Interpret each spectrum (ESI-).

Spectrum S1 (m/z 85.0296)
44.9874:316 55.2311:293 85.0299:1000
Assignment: Ion formula C4H5O2-; adduct and structure open. A better scan would help confirm this. Retention 9.3 min. Energy setting: 77.

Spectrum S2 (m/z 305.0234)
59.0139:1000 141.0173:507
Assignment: Probably not a sample metabolite as such: salt cluster ion, C8H12O8Na3-. Retention 9.3 min. Energy setting: 77.

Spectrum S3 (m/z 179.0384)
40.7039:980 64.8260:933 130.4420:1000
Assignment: Best ion formula, uncertain: C6H11O4S-. A better scan would help confirm this. Some main peaks are unassigned, so the spectrum may be mixed. Retention 9.3 min. Energy setting: 77.

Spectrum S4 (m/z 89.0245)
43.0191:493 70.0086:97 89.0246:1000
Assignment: Ion formula C3H5O3-; adduct and structure open. A better scan would help confirm this. Retention 9.3 min. Energy setting: 77.
Peaks:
- 43.0191 C2H3O- loss of CH2O2
- 89.0246 C3H5O3- (precursor)

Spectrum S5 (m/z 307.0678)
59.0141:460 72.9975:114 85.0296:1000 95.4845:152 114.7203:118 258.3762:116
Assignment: Best ion formula, uncertain: C11H15O10-. Retention 9.3 min. Energy setting: 77.
Ranked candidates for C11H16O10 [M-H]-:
- diacetyl 2-(2,3-dihydroxypropoxy)-3-hydroxybutanedioate, CC(=O)OC(=O)C(O)C(OCC(O)CO)C(=O)OC(C)=O 0.09
- 2,3-diacetyloxy-4-(2,3-dihydroxypropoxy)-4-oxobutanoic acid, CC(=O)OC(C(=O)O)C(OC(C)=O)C(=O)OCC(O)CO 0.04
- acetyl (2R,3R,4R)-2,3-bis(acetylperoxy)-4-hydroxypentanoate, CC(=O)OOC(C(=O)OC(C)=O)C(OOC(C)=O)C(C)O 0.03
- not listed 0.84
Peaks:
- 59.0141 C2H3O2-
- 85.0296 C4H5O2-

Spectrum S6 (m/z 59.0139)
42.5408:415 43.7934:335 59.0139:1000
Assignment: Ion formula C2H3O2-; adduct and structure open. A better scan would help confirm this. Retention 9.2 min. Energy setting: 77.

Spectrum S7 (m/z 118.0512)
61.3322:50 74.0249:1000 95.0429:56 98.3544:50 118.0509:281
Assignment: C4H8NO3-; most likely C4H9NO3 as [M-H]-. No structure assigned. A better scan would help confirm this. Retention 9.3 min. Energy setting: 77.
Ranked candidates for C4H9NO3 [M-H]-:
- threonine, CC(O)C(N)C(=O)O 0.32
- O-methylserine, COCC(N)C(=O)O 0.05
- not listed 0.63
Peaks:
- 74.0249 C2H4NO2- loss of C2H4O
- 118.0509 C4H8NO3- (precursor)

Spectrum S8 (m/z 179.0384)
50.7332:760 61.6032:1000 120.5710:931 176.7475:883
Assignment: Best ion formula, uncertain: C6H11O4S-. A better scan would help confirm this. Some main peaks are unassigned, so the spectrum may be mixed. Retention 9.2 min. Energy setting: 77.

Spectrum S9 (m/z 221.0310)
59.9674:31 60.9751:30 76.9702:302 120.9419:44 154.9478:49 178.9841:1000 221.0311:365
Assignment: Likely inorganic or metal-containing ion. Retention 9.3 min. Energy setting: 77.

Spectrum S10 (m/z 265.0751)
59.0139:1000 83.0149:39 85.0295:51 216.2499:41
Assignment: Best ion formula, uncertain: C10H17O6S-. Retention 9.2 min. Energy setting: 77.
Peaks:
- 59.0139 C2H3O2-
- 85.0295 C4H5O2-

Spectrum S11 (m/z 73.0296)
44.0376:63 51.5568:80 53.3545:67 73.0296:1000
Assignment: Ion formula C3H5O2-; adduct and structure open. A better scan would help confirm this. Retention 9.3 min. Energy setting: 77.

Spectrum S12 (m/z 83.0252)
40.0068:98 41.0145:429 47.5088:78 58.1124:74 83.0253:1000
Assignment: C3H3N2O-; most likely C3H4N2O as [M-H]-. No structure assigned. Retention 9.2 min. Energy setting: 77.
Ranked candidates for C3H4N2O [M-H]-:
- N-cyanoacetamide, CC(=O)NC#N 0.45
- not listed 0.55

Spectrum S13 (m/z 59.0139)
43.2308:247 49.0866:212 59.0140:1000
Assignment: Ion formula C2H3O2-; adduct and structure open. A better scan would help confirm this. Retention 9.3 min. Energy setting: 77.

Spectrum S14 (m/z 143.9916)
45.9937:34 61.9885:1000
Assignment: Probably not a sample metabolite as such: salt cluster ion, C2H3NO5Na-. Retention 9.3 min. Energy setting: 77.

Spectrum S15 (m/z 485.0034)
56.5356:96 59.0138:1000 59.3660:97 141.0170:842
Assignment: Probably not a sample metabolite as such: salt cluster ion, C12H18O12Na4K-. Retention 9.2 min. Energy setting: 77.

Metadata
Organism: Escherichia coli
MS platform: Thermo Orbitrap Exploris 240
Strain: clinical isolate
Dose: 4x MIC
Time: 4 h
Material: bacterial cell pellet
Data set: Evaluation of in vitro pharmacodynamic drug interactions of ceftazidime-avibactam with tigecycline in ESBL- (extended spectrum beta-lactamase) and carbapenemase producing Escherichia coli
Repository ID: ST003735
